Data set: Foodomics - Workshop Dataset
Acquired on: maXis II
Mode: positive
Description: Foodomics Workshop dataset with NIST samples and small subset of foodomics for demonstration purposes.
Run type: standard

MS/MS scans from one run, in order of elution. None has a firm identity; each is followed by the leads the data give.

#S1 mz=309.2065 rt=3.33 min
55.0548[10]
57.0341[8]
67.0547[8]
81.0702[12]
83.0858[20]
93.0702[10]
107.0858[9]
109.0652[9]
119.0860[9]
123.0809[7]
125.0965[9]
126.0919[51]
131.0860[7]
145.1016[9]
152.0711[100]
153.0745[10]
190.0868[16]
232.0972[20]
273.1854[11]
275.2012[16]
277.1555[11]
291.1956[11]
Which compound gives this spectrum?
Composition C18H29O4+; not identified further. Much of the strong signal is not assigned to this ion.

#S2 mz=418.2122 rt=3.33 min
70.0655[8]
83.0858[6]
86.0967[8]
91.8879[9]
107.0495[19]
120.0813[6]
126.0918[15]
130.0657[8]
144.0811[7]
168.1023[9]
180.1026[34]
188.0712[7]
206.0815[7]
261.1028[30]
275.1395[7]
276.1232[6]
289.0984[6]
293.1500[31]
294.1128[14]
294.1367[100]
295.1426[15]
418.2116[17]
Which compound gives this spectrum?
Low-mass fragments fit 144.0811 C10H10N+, 130.0657 C9H8N+, 126.0918 C7H12NO+, 120.0813 C8H10N+, 107.0495 C7H7O+, 86.0967 C5H12N+, 83.0858 C6H11+, 70.0655 C4H8N+.

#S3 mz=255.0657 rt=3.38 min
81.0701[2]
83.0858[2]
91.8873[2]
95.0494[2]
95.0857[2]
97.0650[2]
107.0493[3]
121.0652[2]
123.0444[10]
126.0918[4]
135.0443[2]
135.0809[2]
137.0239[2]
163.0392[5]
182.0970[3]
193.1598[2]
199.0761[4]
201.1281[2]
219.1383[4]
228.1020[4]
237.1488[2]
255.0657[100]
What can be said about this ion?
[M+H]+ of C15H10O4; a weak lead is Hispidol, O=C1C(=Cc2ccc(O)cc2)Oc2cc(O)ccc21 or something close to it.

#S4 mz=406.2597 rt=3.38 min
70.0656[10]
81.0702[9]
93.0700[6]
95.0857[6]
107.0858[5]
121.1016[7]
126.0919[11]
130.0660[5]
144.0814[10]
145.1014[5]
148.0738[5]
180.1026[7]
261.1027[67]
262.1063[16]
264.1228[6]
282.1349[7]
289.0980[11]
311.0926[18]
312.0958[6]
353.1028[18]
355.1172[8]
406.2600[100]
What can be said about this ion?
Low-mass fragments fit 145.1014 C11H13+, 144.0814 C10H10N+, 130.0660 C9H8N+, 126.0919 C7H12NO+, 121.1016 C9H13+, 107.0858 C8H11+, 95.0857 C7H11+, 93.0700 C7H9+, 81.0702 C6H9+, 70.0656 C4H8N+. Possible markers: 70.0656 (proline immonium).

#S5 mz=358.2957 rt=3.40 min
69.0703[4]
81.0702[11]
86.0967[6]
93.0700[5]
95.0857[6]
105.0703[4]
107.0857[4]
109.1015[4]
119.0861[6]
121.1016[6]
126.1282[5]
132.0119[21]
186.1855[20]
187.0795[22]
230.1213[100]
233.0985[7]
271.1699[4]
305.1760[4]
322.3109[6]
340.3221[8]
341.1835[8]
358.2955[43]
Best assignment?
Low-mass fragments fit 126.1282 C8H16N+, 121.1016 C9H13+, 119.0861 C9H11+, 95.0857 C7H11+, 86.0967 C5H12N+, 81.0702 C6H9+.

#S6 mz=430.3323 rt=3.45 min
81.0338[4] C5H5O+
83.0858[1]
84.0809[1] C5H10N+
91.8884[1]
95.0856[2] C7H11+
100.0759[5] C5H10NO+
107.0858[1] C8H11+
116.0707[1] C5H10NO2+
126.0918[1] C7H12NO+
128.0710[29] C6H10NO2+
140.1076[3] C8H14NO+
145.1013[1] C11H13+
147.1174[1] C11H15+
156.1022[2] C8H14NO2+
161.1328[3] C12H17+
180.1022[4] C10H14NO2+
193.1227[3] C12H17O2+
255.2110[3] C19H27+
273.2216[2] C19H29O+
306.1342[2]
307.0762[1]
430.3323[100] C27H44NO3+ (precursor)
Annotation?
Ion C27H44NO3+, likely [M+H]+ of C27H43NO3; structure open. (p = 0.88)

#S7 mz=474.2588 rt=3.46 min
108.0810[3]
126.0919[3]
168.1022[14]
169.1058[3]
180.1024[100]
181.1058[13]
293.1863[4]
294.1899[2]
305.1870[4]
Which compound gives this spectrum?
Tentative formulas, best first: C23H37N3NaO6+ (83% of fragment height).

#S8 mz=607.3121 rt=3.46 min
86.0967[2]
124.0761[8] C7H10NO+
132.0811[2]
180.1024[100] C10H14NO2+
181.1057[10]
257.1653[6] C16H21N2O+
301.1557[3]
303.1709[35] C17H23N2O3+
304.1743[8]
Annotation?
Best ion formula, uncertain: C33H43N4O7+. Class: Tetrapyrroles and derivatives. (p = 0.89)

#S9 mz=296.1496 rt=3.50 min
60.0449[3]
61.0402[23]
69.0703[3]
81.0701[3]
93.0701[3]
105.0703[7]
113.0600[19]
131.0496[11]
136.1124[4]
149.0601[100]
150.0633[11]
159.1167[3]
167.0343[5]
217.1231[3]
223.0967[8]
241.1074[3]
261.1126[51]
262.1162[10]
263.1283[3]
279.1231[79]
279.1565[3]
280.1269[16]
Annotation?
Neutral losses: NH3 to 279.1231, H2O + NH3 to 261.1126. Tentative formulas, best first: C15H22NO5+ (76% of fragment height). Top candidate: [M+NH4]+ of C15H18O5. Under C15H22NO5+: peaks explained: 279.1231 C15H19O5+, 261.1126 C15H17O4+, 223.0967 C12H15O4+, 167.0343 C8H7O4+, 149.0601 C9H9O2+, 131.0496 C9H7O+, 113.0600 C6H9O2+, 105.0703 C8H9+.

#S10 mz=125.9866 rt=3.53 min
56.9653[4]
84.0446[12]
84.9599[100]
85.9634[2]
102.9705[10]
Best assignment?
Reads as calcium adduct ion (CaC3H4NO2+). (p = 0.65)

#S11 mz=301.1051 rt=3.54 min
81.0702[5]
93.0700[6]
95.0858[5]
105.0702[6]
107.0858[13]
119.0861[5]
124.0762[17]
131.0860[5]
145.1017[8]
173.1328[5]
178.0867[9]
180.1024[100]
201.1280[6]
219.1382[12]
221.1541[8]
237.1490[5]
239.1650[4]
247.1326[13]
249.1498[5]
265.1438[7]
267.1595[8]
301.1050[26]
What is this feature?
Composition C15H18NaO5+; not identified further. This ion alone may not settle the call. Much of the strong signal is not assigned to this ion.

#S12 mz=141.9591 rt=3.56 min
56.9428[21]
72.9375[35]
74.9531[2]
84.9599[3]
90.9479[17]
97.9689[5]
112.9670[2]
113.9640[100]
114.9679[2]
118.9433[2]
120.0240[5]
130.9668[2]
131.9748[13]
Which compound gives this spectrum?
Likely inorganic or metal-containing ion. (p = 0.80)

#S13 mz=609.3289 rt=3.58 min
124.0761[8] C7H10NO+
180.1024[100] C10H14NO2+
181.1057[15]
301.1555[2]
303.1708[35] C17H23N2O3+
304.1742[11]
317.1502[5] C17H21N2O4+
347.1606[2]
Annotation?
Best ion formula, uncertain: C33H45N4O7+. (p = 0.87)

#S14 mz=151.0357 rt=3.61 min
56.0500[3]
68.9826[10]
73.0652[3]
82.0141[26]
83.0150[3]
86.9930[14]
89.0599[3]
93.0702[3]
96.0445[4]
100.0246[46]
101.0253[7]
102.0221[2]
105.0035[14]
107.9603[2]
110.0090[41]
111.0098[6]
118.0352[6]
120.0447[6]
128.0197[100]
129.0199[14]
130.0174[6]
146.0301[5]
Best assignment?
Reads as magnesium adduct ion (MgC5H7N2O2+). (p = 0.79)

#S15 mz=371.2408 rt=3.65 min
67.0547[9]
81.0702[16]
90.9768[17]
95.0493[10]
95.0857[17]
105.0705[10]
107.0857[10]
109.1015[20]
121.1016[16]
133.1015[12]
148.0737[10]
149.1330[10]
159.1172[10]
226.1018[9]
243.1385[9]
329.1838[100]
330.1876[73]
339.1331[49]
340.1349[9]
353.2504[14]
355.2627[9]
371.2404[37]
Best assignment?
Low-mass fragments fit 159.1172 C12H15+, 149.1330 C11H17+, 133.1015 C10H13+, 121.1016 C9H13+, 109.1015 C8H13+, 107.0857 C8H11+, 105.0705 C8H9+, 95.0857 C7H11+, 95.0493 C6H7O+, 81.0702 C6H9+, 67.0547 C5H7+.

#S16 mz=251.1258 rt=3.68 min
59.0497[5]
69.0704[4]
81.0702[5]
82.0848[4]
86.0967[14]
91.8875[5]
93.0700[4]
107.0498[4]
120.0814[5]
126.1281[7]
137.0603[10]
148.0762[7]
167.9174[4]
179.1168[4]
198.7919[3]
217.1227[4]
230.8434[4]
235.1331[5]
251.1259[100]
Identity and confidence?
Low-mass fragments fit 120.0814 C8H10N+, 93.0700 C7H9+, 86.0967 C5H12N+, 81.0702 C6H9+, 69.0704 C5H9+, 59.0497 C3H7O+. Possible markers: 120.0814 (phenylalanine immonium), 86.0967 (leucine or isoleucine immonium).

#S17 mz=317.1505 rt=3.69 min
78.0375[15]
79.0546[7] C6H7+
81.0702[8] C6H9+
93.0702[8] C7H9+
95.0858[11] C7H11+
107.0858[7] C8H11+
121.1015[10] C9H13+
125.0601[7] C7H9O2+
137.0602[14] C8H9O2+
163.1484[22]
187.1488[5] C14H19+
194.1183[100] C11H16NO2+
200.0712[5] C12H10NO2+
229.1332[6]
243.1132[9] C14H15N2O2+ loss of C3H6O2
257.1288[36] C15H17N2O2+ loss of C2H4O2
258.1328[7]
285.1239[62] C16H17N2O3+ loss of CH4O
286.1273[13]
301.1552[11]
301.2166[7]
317.1512[6] C17H21N2O4+ (precursor)
Identity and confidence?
Ion C17H21N2O4+, likely [M+H]+ of C17H20N2O4; structure open. (p = 0.78)

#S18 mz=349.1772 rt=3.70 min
67.0547[5] C5H7+
69.0703[4] C5H9+
81.0703[8] C6H9+
85.1015[6] C6H13+
95.0857[11] C7H11+
107.0859[4] C8H11+
121.1019[7] C9H13+
135.1173[5] C10H15+
147.1174[4] C11H15+
149.1332[5] C11H17+
180.1025[8] C10H14NO2+
226.0817[4]
229.1337[5] C14H17N2O+
243.1134[11] C14H15N2O2+
257.1288[56] C15H17N2O2+ loss of C3H8O3
258.1329[13]
285.1239[100] C16H17N2O3+ loss of C2H8O2
286.1272[18]
295.2275[7]
317.1502[41] C17H21N2O4+ loss of CH4O
318.1532[11]
333.2049[4]
Identity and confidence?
Ion C18H25N2O5+, likely [M+H]+ of C18H24N2O5; structure open. (p = 0.89)

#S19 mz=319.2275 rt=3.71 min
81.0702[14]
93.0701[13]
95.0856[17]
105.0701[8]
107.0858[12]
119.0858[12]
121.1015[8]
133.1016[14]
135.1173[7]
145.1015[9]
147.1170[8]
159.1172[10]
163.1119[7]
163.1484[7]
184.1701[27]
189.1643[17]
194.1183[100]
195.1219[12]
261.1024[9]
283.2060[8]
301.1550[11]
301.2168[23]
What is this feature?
Composition C20H31O3+; not identified further. Much of the strong signal is not assigned to this ion.

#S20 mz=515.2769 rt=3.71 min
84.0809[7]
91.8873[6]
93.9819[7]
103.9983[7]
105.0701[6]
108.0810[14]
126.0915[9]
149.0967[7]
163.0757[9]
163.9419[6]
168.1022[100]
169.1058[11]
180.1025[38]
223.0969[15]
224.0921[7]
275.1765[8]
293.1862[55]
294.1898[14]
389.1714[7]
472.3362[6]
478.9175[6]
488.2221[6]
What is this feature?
Low-mass fragments fit 149.0967 C10H13O+, 126.0915 C7H12NO+, 108.0810 C7H10N+, 105.0701 C8H9+, 84.0809 C5H10N+. Tentative formulas, best first: C28H39N2O7+ (76% of fragment height).

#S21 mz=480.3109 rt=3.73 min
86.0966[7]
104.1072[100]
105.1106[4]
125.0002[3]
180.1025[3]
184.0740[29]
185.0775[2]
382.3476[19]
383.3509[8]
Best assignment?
Low-mass fragments fit 104.1072 C5H14NO+, 86.0966 C5H12N+. Possible markers: 104.1072 (choline). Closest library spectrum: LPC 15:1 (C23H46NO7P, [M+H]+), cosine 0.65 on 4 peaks; too weak to name it.

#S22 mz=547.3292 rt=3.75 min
126.0918[3]
180.1024[7] C10H14NO2+
227.1543[2]
299.1759[100] C18H23N2O2+
300.1831[51] C18H24N2O2+•
301.1919[17] C18H25N2O2+
422.2437[4] C25H32N3O3+
423.2520[3]
424.2597[9] C25H34N3O3+
425.2664[2]
426.2748[6] C25H36N3O3+
547.3241[5] C32H43N4O4+ (precursor)
Best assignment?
Ion C32H43N4O4+, likely [M+H]+ of C32H42N4O4; structure open. (p = 0.79)
